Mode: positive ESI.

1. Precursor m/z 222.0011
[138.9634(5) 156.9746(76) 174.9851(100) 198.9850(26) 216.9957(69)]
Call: Reads as inorganic or metal-containing ion. Energy setting: 27.5.

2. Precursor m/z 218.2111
[57.0706(4)[C4H9+] 70.0658(10)[C4H8N+] 71.0862(3)[C5H11+] 88.0761(14)[C4H10NO+] 102.0916(3)[C5H12NO+] 106.0865(7)[C4H12NO2+] 200.2007(6)[C12H26NO+ loss of H2O] 218.2112(100)[C12H28NO2+ precursor]]
Call: Tentatively 2-[2-hydroxyethyl(octyl)amino]ethanol, CCCCCCCCN(CCO)CCO (C12H27NO2, [M+H]+). Likely class: Organonitrogen compounds. Energy setting: 27.5.
Possible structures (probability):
- 2-[2-hydroxyethyl(octyl)amino]ethanol, CCCCCCCCN(CCO)CCO as [M+H]+, p=0.60
- Dodecanoic acid, CCCCCCCCCCCC(=O)O as [M+NH4]+, p=0.07
- other, p=0.33

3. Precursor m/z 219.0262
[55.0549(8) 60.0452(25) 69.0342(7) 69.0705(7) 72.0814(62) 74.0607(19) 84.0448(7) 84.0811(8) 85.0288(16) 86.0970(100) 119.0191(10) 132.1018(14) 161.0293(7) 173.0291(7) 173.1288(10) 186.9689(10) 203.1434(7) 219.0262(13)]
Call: Small ions: 85.0288 C4H5O2+, 84.0448 C4H6NO+, 69.0342 C4H5O+, 60.0452 C2H6NO+. No confident formula. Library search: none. Energy setting: 27.5.

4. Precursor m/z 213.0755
[79.0548(7)[C6H7+] 86.0969(6) 95.0496(9)[C6H7O+] 107.0494(63)[C7H7O+] 123.0441(12)[C7H7O2+ loss of C3H6O3] 125.0232(5)[C6H5O3+ loss of C4H8O2] 135.0440(17)[C8H7O2+ methylenedioxybenzyl or methoxybenzoyl] 140.0466(100)[C7H8O3+•] 155.0701(67)[C8H11O3+ from *c1cc(OC)c(O)c(OC)c1] 163.0388(56)[C9H7O3+ loss of CH6O2] 167.0702(21)[C9H11O3+ loss of CH2O2] 173.0809(7) 195.0651(9)[C10H11O4+ loss of H2O] 213.0754(16)[C10H13O5+ precursor]]
Call: Likely Danielone, COc1cc(C(=O)CO)cc(OC)c1O (C10H12O5, [M+H]+). Likely class: Organooxygen compounds. Energy setting: 27.5.
Possible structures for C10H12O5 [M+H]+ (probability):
- Danielone, COc1cc(C(=O)CO)cc(OC)c1O, p=0.75
- other, p=0.25

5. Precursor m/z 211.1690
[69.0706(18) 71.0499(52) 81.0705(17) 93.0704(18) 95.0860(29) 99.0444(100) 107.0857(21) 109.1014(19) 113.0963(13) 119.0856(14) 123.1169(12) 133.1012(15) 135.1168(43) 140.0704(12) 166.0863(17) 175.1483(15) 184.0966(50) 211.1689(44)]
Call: Mass differences fit 2 H2O to 175.1483. Small ions: 135.1168 C10H15+, 123.1169 C9H15+, 113.0963 C7H13O+, 109.1014 C8H13+, 107.0857 C8H11+, 99.0444 C5H7O2+, 95.0860 C7H11+, 93.0704 C7H9+, 81.0705 C6H9+, 71.0499 C4H7O+, 69.0706 C5H9+. No confident formula. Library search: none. Energy setting: 27.5.

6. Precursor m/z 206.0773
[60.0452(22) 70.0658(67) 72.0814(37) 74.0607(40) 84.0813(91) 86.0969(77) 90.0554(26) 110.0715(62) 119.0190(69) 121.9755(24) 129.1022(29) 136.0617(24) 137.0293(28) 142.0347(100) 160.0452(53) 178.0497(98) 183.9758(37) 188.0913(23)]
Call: Small ions: 90.0554 C3H8NO2+, 86.0969 C5H12N+, 84.0813 C5H10N+, 74.0607 C3H8NO+, 60.0452 C2H6NO+. Possible markers: 86.0969 (leucine or isoleucine immonium), 84.0813 (lysine or pipecolate immonium). No confident formula. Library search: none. Energy setting: 27.5.

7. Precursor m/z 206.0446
[178.0497(100)[C9H8NO3+ loss of CO] 206.0446(54)[C10H8NO4+ precursor]]
Call: Tentatively xanthurenic acid, O=C(O)c1cc(O)c2cccc(O)c2n1 (C10H7NO4, [M+H]+). Likely class: Quinolines and derivatives. Energy setting: 27.5.
Possible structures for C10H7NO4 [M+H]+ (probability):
- xanthurenic acid, O=C(O)c1cc(O)c2cccc(O)c2n1, p=0.52
- 6-hydroxykynurenic acid, O=C(O)c1cc(=O)c2cc(O)ccc2[nH]1, p=0.04
- other, p=0.44

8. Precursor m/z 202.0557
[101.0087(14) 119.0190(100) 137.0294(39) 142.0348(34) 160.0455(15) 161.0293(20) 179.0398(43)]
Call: Mass differences fit C2H2O to 160.0455, C2H4O2 to 142.0348. No confident formula. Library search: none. Energy setting: 27.5.

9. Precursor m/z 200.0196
[71.9910(8)[C2H2NS+] 91.0547(100)[C7H7+] 123.0264(17)[C7H7S+ loss of CH3NOS] 152.9826(35)[C7H5S2+ loss of CH5NO]]
Call: Ion formula probably C8H10NOS2+. Energy setting: 27.5.

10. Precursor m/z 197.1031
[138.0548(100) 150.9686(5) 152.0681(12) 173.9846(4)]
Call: Tentative formulas, best first: C8H13N4O2+ (42% of fragment height). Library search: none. Energy setting: 27.5.

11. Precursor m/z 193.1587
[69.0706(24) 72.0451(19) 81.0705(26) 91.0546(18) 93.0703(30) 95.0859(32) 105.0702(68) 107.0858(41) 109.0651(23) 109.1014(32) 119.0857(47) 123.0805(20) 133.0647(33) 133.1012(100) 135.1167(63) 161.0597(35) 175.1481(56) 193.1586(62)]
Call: Mass differences fit H2O to 175.1481. Small ions: 135.1167 C10H15+, 133.1012 C10H13+, 119.0857 C9H11+, 109.1014 C8H13+, 109.0651 C7H9O+, 107.0858 C8H11+, 105.0702 C8H9+, 95.0859 C7H11+, 93.0703 C7H9+, 91.0546 C7H7+, 81.0705 C6H9+, 69.0706 C5H9+. Possible markers: 91.0546 (benzyl or tropylium). No confident formula. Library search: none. Energy setting: 27.5.

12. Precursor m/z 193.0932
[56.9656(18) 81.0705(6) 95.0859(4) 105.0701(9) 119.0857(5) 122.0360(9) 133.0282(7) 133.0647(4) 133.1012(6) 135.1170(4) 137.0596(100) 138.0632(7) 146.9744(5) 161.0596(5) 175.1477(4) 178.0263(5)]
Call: Small ions: 133.1012 C10H13+. No confident formula. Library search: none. Energy setting: 27.5.

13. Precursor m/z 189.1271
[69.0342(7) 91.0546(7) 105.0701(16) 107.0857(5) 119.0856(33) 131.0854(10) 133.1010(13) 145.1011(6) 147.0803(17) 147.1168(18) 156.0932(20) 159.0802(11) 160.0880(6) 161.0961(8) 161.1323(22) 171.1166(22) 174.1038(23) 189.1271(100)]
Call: Mass differences fit H2O to 171.1166, CO to 161.1323, C2H2O to 147.1168, C3H6 to 147.0803. Small ions: 171.1166 C13H15+, 161.1323 C12H17+, 147.1168 C11H15+, 145.1011 C11H13+, 133.1010 C10H13+, 131.0854 C10H11+, 119.0856 C9H11+, 107.0857 C8H11+, 105.0701 C8H9+, 91.0546 C7H7+, 69.0342 C4H5O+. Possible markers: 91.0546 (benzyl or tropylium). No confident formula. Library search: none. Energy setting: 27.5.

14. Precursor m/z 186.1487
[67.0549(8)[C5H7+] 70.0658(39)[C4H8N+] 72.0814(9)[C4H10N+] 84.0449(7)[C4H6NO+] 84.0813(100)[C5H10N+] 85.0289(16)[C4H5O2+] 86.0969(19)[C5H12N+] 114.0552(16)[C5H8NO2+ loss of C5H12] 117.0336(7) 121.0078(5) 126.0550(13) 126.1278(60)[C8H16N+ loss of C2H4O2] 129.1021(8) 139.0179(14) 145.0283(9) 163.0179(15) 181.0285(34) 186.1487(49)[C10H20NO2+ precursor]]
Call: Ion C10H20NO2+, likely [M+H]+ of C10H19NO2; structure open. Energy setting: 27.5.

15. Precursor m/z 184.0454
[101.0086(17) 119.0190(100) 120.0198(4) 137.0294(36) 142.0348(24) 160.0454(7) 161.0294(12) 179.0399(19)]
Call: Likely magnesium adduct ion: MgC6H10NO4+. Energy setting: 27.5.

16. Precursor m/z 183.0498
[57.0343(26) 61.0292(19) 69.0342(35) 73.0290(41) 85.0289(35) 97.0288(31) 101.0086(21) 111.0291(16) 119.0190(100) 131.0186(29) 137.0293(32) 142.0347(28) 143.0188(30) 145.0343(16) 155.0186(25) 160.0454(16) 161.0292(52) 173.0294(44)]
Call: Mass differences fit C2H4 to 155.0186. Small ions: 97.0288 C5H5O2+, 85.0289 C4H5O2+, 73.0290 C3H5O2+, 69.0342 C4H5O+, 61.0292 C2H5O2+, 57.0343 C3H5O+. No confident formula. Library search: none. Energy setting: 27.5.

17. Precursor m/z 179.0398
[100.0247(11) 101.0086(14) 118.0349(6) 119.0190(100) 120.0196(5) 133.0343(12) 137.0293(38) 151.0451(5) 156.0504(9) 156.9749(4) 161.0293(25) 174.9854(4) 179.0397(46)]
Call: Mass differences fit H2O to 161.0293, C2H2O to 137.0293, CH2O2 to 133.0343, C2H4O2 to 119.0190. No confident formula. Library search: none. Energy setting: 27.5.

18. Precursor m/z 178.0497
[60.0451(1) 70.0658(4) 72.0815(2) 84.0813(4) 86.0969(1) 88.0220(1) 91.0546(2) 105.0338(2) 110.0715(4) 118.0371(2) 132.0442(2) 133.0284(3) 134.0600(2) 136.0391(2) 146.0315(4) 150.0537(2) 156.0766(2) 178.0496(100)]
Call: Ion C9H8NO3+, likely [M+H]+ of C9H7NO3; structure open. Energy setting: 27.5.

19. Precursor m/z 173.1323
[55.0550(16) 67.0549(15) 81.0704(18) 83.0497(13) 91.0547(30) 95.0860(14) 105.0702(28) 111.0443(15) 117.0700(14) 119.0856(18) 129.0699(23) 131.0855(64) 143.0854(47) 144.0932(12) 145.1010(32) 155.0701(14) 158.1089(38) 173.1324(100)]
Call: Mass differences fit C2H4 to 145.1010, C3H6 to 131.0855, C5H8 to 105.0702, C6H6 to 95.0860. Small ions: 145.1010 C11H13+, 143.0854 C11H11+, 131.0855 C10H11+, 129.0699 C10H9+, 119.0856 C9H11+, 117.0700 C9H9+, 105.0702 C8H9+, 95.0860 C7H11+, 91.0547 C7H7+, 81.0704 C6H9+, 67.0549 C5H7+, 55.0550 C4H7+. Possible markers: 91.0547 (benzyl or tropylium). No confident formula. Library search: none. Energy setting: 27.5.

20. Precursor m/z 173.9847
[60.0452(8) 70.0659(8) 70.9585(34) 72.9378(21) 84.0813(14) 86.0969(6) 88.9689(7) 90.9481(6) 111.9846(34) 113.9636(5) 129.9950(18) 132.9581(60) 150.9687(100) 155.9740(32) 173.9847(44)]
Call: Reads as inorganic or metal-containing ion. Energy setting: 27.5.

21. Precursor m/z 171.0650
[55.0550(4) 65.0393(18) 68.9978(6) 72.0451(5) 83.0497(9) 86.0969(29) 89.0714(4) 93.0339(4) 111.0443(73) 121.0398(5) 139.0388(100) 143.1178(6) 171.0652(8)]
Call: Mass differences fit CH4O to 139.0388, C2H4O2 to 111.0443. Small ions: 111.0443 C6H7O2+, 83.0497 C5H7O+, 65.0393 C5H5+. No confident formula. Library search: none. Energy setting: 27.5.

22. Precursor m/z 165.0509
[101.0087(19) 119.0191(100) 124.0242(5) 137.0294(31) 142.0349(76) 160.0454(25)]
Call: Likely magnesium adduct ion: MgC6H9N2O2+. Energy setting: 27.5.

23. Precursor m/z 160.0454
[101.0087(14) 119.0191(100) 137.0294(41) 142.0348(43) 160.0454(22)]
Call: Likely magnesium adduct ion: MgC4H10NO4+. Energy setting: 27.5.

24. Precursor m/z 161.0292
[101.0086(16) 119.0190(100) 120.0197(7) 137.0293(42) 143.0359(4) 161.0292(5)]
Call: Likely magnesium adduct ion: MgC4H9O5+. Energy setting: 27.5.

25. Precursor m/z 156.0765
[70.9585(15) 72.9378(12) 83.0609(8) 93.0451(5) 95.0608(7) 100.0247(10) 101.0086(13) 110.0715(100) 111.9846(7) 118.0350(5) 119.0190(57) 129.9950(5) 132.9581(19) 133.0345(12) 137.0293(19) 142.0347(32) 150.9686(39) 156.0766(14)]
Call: Mass differences fit CH2O2 to 110.0715. Small ions: 110.0715 C5H8N3+, 95.0608 C5H7N2+, 93.0451 C5H5N2+, 83.0609 C4H7N2+. Possible markers: 110.0715 (histidine immonium). No confident formula. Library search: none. Energy setting: 27.5.

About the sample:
Source given for the study: Carica papaya
MS platform: Q Exactive
Study: Reference metabolome of Carica papaya, several tissues, redundant spectra removed
